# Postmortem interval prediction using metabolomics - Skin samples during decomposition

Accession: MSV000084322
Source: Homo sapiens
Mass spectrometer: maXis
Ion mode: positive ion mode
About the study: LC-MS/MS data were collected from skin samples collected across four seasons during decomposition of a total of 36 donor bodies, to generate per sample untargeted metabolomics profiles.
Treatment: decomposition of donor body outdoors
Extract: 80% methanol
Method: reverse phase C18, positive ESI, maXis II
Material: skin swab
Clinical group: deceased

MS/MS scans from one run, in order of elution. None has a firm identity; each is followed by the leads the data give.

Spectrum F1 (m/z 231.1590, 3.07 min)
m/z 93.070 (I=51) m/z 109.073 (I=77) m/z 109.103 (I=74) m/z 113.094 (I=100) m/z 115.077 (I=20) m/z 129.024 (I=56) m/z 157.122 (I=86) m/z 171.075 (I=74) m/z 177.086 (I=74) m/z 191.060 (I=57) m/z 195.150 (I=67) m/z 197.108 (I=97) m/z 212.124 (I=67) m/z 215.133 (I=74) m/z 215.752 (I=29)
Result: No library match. No formula scored well. Low-mass fragments fit 115.077 C6H11O2+, 109.103 C8H13+.

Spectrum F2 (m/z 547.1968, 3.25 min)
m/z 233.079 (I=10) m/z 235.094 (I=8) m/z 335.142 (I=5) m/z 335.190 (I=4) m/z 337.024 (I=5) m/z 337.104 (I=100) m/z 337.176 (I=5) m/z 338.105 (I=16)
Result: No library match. No formula scored well.

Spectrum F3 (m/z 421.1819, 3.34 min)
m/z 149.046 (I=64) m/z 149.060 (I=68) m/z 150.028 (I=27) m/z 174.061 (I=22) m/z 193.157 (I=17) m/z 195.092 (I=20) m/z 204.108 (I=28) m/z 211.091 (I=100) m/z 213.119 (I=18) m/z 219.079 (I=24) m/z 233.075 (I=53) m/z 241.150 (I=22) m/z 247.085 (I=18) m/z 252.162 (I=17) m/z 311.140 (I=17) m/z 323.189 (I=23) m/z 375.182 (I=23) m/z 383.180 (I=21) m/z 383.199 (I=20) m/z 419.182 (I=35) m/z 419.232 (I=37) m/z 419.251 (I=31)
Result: Ion formula probably C22H29O8+. A better scan would help confirm this. Much of the strong signal is not assigned to this ion.

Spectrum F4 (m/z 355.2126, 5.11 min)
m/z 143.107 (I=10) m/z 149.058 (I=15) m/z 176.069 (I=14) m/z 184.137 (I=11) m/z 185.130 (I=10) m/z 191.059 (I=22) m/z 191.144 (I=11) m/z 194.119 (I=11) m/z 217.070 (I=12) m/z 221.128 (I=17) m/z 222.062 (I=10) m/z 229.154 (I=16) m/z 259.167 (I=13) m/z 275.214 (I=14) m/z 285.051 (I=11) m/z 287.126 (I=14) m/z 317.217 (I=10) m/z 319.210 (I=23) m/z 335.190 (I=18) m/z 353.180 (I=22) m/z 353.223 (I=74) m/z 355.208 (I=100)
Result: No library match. No formula scored well.

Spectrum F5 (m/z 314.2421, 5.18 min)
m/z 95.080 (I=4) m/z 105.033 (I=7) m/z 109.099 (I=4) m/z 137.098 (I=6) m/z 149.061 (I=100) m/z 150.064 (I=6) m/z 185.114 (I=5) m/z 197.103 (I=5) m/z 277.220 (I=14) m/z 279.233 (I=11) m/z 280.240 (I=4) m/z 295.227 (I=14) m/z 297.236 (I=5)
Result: Ion formula probably C18H33O4+. The selected precursor is its M+1 isotope peak. (p = 0.61)

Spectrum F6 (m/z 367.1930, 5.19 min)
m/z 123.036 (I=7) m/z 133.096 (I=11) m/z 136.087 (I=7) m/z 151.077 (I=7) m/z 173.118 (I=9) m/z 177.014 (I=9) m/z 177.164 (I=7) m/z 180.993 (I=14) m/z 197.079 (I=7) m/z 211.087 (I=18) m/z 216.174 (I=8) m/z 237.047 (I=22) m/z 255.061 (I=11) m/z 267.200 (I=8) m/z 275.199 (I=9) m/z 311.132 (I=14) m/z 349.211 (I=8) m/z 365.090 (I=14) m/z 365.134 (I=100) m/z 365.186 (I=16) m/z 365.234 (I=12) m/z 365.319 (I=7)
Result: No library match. No formula scored well. Losses from the precursor: C4H8 to 311.132. Low-mass fragments fit 133.096 C5H13N2O2+.

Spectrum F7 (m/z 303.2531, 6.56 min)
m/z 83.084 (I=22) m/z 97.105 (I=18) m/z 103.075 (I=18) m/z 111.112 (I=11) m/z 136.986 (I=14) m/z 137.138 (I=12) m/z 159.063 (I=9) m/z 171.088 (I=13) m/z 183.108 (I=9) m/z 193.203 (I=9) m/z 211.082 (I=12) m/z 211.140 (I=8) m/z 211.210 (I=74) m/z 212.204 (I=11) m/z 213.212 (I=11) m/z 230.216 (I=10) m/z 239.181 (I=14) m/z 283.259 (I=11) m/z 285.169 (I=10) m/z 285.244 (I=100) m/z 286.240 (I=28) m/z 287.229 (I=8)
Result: Tentatively the lipid MG 14:0 (C17H34O4, [M+H]+). Much of the strong signal is not assigned to this ion.

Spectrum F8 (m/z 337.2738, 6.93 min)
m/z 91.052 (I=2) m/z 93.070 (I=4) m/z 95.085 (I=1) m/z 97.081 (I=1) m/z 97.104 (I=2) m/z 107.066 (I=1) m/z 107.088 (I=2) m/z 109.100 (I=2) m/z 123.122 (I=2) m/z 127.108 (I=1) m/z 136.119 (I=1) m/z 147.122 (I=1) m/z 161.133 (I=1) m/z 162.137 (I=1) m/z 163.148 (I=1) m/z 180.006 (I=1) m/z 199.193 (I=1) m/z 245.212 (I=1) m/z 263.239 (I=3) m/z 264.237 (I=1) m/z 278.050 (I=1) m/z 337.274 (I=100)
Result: Ion formula probably C21H37O3+.
